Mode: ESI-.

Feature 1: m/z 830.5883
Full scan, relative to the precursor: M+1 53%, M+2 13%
- 50-100%: 279.2318 [C18H31O2-] / 770.5646 [C43H81NO8P- loss of C2H4O2]
- 15-50%: 278.2191 / 280.2400 / 283.2675 / 771.5631
- 4-15%: 277.2125 / 281.2361 / 284.2513 / 284.2690 / 769.5438 [C43H78O9P- loss of C2H7NO] / 770.6718 / 771.4885 / 772.5721
- 0-4%: 280.2076 / 288.2925 / 509.3481 / 522.2735 / 770.7690
Result: Ion C45H85NO10P-, likely [M+HCOO]- of C44H84NO8P; structure open. Class: Glycerophospholipids. Estimated probability 0.84. Eluted at 281 s. Energy setting: 20.

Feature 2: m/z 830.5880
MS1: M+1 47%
- 50-100%: 279.2326 [C18H31O2-]
- 15-50%: 278.2135 [C17H28NO2-] / 280.2349 / 283.2676 / 770.5485 / 770.5844 / 771.5696
- 4-15%: 224.0671 [C7H15NO5P-] / 277.2095 / 281.2551 / 508.3446 / 772.5797 [C43H83NO8P- loss of C2H2O2]
- 0-4%: 178.8440 / 491.3131 / 492.4684 / 509.3356 / 769.5931
Result: Tentatively the lipid PC 36:2 (C44H84NO8P, [M+HCOO]-). Estimated probability 0.58. Eluted at 277 s. Energy setting: 20.

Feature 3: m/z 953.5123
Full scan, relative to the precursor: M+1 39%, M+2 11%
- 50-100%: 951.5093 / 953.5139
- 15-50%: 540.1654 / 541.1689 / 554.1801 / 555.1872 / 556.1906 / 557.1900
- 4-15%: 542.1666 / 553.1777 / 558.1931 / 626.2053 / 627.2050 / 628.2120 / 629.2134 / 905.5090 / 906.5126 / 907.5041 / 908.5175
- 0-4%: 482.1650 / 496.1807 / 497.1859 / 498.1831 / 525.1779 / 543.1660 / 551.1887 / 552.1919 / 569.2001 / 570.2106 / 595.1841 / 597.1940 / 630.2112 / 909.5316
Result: Neutral losses: CH2O2 to 907.5041, CH4S to 905.5090. Eluted at 269 s. Energy setting: 20.

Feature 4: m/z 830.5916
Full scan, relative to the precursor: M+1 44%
- 50-100%: 279.2355 / 280.2338 / 283.2646 [C18H35O2-] / 770.5802
- 15-50%: 279.2130 [C21H27-] / 771.5574 [C43H80O9P- loss of C2H5NO]
- 4-15%: 277.2080 / 278.2200 / 281.2491 [C18H33O2-] / 284.2749 / 508.3380 [C25H51NO7P-] / 769.5214 / 769.5674 / 772.5821 / 773.5869 / 830.6022
- 0-4%: 196.1524 / 224.0694 / 280.2704 / 285.2740 / 700.4950 / 772.5255
Result: The ion is C45H85NO10P-. Class: Glycerophospholipids. Estimated probability 1.00. Eluted at 282 s. Energy setting: 20.

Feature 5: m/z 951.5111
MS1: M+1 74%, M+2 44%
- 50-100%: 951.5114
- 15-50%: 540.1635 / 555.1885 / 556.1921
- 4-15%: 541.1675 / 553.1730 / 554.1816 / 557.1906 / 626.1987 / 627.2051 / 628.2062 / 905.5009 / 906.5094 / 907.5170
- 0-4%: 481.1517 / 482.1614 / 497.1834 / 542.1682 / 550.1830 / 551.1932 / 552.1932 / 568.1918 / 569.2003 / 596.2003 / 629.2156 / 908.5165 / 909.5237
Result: Neutral losses: CO2 to 907.5170, CH2O2 to 905.5009. Eluted at 269 s. Energy setting: 20.

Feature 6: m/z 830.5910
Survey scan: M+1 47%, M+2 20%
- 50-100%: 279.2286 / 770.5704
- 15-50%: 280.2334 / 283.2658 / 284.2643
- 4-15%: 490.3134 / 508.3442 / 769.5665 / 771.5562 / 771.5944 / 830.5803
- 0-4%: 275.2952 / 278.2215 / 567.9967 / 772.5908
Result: The ion is C45H85NO10P-. Eluted at 280 s. Energy setting: 20.

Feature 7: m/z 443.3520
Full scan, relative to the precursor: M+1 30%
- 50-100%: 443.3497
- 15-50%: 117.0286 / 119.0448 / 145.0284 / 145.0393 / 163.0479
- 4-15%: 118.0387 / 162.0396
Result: The ion is C29H47O3-. A better scan would help confirm this. Eluted at 268 s. Energy setting: 20.

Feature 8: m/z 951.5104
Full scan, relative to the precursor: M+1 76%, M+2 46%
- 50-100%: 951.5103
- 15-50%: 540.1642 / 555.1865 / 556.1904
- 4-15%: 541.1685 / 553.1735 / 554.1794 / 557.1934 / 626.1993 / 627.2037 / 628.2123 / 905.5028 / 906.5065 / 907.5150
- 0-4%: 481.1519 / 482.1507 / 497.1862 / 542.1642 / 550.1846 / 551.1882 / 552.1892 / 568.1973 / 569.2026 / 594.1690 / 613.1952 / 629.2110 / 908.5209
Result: Neutral losses: CO2 to 907.5150, CH2O2 to 905.5028. Eluted at 270 s. Energy setting: 20.

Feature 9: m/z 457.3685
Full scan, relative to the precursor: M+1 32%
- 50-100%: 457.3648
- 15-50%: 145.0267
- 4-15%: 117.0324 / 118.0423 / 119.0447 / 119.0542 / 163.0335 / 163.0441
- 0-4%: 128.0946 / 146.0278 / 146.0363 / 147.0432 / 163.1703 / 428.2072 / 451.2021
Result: The ion is C30H49O3-. Eluted at 277 s. Energy setting: 20.

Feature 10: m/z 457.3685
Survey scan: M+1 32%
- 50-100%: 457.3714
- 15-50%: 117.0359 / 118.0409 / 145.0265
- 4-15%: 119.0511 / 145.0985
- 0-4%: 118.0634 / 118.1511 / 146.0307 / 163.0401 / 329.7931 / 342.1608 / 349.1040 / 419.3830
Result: The ion is C30H49O3-. Eluted at 277 s. Energy setting: 20.

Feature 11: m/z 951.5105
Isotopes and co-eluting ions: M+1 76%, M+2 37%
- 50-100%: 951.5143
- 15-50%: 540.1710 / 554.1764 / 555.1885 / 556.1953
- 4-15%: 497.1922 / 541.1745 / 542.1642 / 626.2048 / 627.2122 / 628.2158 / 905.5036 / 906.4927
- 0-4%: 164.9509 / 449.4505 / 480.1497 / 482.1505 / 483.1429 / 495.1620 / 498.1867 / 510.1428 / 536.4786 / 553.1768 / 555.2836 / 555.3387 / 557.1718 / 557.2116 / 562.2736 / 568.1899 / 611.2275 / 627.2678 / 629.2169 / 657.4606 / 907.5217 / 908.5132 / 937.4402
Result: Neutral losses: CH3NO to 906.4927, CH2O2 to 905.5036. Eluted at 274 s. Energy setting: 20.

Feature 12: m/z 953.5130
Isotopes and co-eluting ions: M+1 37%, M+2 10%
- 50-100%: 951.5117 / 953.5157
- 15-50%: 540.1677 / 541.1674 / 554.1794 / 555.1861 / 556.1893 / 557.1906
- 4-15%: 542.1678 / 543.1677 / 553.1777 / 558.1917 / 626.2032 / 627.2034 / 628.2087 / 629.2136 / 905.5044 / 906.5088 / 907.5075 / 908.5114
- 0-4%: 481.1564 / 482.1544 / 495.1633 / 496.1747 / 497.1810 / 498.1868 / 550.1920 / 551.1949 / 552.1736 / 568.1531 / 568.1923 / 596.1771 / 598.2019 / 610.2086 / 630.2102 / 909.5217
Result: Neutral losses: CH2O2 to 907.5075, CH4S to 905.5044. Eluted at 270 s. Energy setting: 20.

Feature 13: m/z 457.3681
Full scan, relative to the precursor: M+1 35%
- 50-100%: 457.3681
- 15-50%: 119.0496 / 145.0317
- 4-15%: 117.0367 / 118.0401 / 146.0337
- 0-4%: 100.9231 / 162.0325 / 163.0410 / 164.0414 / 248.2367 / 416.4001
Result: The ion is C30H49O3-. Eluted at 280 s. Energy setting: 20.

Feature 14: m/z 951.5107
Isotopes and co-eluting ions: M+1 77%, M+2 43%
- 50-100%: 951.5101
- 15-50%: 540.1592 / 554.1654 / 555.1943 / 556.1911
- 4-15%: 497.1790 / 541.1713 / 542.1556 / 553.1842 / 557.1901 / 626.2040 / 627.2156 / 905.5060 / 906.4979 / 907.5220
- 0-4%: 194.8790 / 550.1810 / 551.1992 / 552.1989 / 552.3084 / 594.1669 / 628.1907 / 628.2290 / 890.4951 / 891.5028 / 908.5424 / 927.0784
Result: Neutral losses: CO2 to 907.5220, CH2O2 to 905.5060. Eluted at 274 s. Energy setting: 20.

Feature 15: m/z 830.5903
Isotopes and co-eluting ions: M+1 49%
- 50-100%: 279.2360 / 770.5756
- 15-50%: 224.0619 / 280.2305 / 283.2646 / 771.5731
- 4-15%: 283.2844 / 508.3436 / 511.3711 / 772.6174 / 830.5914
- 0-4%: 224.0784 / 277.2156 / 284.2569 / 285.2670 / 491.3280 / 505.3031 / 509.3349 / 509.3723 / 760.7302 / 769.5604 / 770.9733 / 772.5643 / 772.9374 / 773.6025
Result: The ion is C45H85NO10P-. Eluted at 281 s. Energy setting: 20.

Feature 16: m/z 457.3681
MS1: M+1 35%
- 50-100%: 145.0283 [C9H5O2-] / 457.3676 [C30H49O3- (precursor)]
- 15-50%: 117.0314
- 4-15%: 118.0385 / 119.0474 / 119.0571 / 162.0285
- 0-4%: 118.0484 / 163.0448 / 297.7520
Result: Tentatively henicosyl 3-(4-hydroxyphenyl)prop-2-enoate, CCCCCCCCCCCCCCCCCCCCCOC(=O)C=Cc1ccc(O)cc1 or a related isomer (C30H50O3, [M-H]-). Class: Cinnamic acids and derivatives. Estimated probability 0.55. Eluted at 279 s. Energy setting: 20.
Possible structures for C30H50O3 [M-H]- (probability): henicosyl 3-(4-hydroxyphenyl)prop-2-enoate, CCCCCCCCCCCCCCCCCCCCCOC(=O)C=Cc1ccc(O)cc1: 55% | other: 45%

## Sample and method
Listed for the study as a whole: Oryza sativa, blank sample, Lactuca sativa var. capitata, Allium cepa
Acquired on: Waters Xevo G2 Q-Tof
Sample: organism: Fragaria x ananassa; tissue: calyx
Dataset: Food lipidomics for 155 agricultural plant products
